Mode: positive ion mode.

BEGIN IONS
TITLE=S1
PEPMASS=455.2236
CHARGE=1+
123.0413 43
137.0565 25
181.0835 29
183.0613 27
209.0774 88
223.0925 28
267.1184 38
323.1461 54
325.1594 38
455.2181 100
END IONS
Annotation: No annotation. Retention time: 369 s.

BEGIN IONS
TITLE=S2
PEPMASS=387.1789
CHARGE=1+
52.8992 6
87.1006 4
103.0539 6 C8H7+
105.0692 100 C8H9+
152.0238 5
225.7872 6
342.6946 6
346.2614 5
355.9616 6
365.0146 5
END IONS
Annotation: Likely Cc1ccc(C2OC3COC(c4ccc(C)cc4)OC3C(C(O)CO)O2)cc1 (C22H26O6, [M+H]+). Confidence 0.70. Retention time: 472 s.
Candidates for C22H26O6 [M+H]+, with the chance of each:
  Cc1ccc(C2OC3COC(c4ccc(C)cc4)OC3C(C(O)CO)O2)cc1 (70%)
  none of these (30%)

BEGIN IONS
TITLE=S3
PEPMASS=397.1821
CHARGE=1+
181.0835 11 C8H14NaO3+
209.0775 35 C9H14NaO4+
223.0937 11 C10H16NaO4+
225.0735 12 C9H14NaO5+
249.1464 11
267.1185 22 C12H20NaO5+
283.1142 14 C12H20NaO6+
309.1309 12
337.1617 12 C16H26NaO6+ loss of C2H4O2
397.1805 100 C18H30NaO8+ precursor
END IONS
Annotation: Tentative composition C18H30NaO8+. Confidence 0.84. Retention time: 268 s.

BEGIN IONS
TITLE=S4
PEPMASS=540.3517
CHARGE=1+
98.0964 8 C6H12N+
101.0674 4
113.0596 4 C6H9O2+
116.0702 13 C5H10NO2+
116.1064 15 C6H14NO+
123.0796 13 C8H11O+
158.1169 100 C8H16NO2+
233.1535 9 C15H21O2+
269.1998 3
528.3941 3
END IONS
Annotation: Likely formula C29H49NO8 ([M+H]+, ion C29H50NO8+). Likely class: Organooxygen compounds. Confidence 0.83. Retention time: 358 s.
Candidates, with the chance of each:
  Erythralosamine, CCC1OC(=O)C(C)C(O)C(C)C(OC2OC(C)CC(N(C)C)C2O)C2(C)CC(C)C3(OC1(C)C=C3C)O2 as [M+H]+ (17%)
  CCC1OC(=O)C(C)C(=O)C(C)C(OC2OC(C)CC(N(C)C)C2O)C(C)CC(C)C(=O)C(C)=CC1(C)O as [M+H]+ (12%)
  CCC(O)C(C)(O)C1OC(=O)C(C)C(O)C(C)C(OC2OC(C)CC(N(C)C)C2O)C2(C)CC(C)=C(O2)C1C as [M+H-H2O]+ (7%)
  none of these (64%)

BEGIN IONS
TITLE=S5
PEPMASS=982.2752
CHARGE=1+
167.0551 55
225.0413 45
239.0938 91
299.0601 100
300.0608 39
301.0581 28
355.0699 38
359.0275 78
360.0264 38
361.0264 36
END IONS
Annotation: Reads as siloxane background ion. Confidence 0.95. Retention time: 707 s.

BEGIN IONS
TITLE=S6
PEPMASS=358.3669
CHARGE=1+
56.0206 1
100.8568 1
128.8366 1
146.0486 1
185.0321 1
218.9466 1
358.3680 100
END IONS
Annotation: Tentative composition C22H48NO2+. Retention time: 567 s.

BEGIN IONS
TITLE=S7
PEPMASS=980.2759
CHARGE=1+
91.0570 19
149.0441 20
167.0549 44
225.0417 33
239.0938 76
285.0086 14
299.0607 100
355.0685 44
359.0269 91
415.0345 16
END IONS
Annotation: Reads as siloxane background ion. Confidence 0.95. Retention time: 707 s.

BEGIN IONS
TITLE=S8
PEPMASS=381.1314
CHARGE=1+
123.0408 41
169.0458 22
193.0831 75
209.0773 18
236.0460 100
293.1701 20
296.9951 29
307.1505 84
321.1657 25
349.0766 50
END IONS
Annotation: Unassigned. Retention time: 398 s.

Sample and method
MS platform: LTQ Orbitrap Elite
Study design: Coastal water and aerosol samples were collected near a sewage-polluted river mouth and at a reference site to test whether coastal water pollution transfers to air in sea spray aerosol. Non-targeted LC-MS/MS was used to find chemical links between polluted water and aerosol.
Run type: standard
Material: sea spray aerosol on filter
Data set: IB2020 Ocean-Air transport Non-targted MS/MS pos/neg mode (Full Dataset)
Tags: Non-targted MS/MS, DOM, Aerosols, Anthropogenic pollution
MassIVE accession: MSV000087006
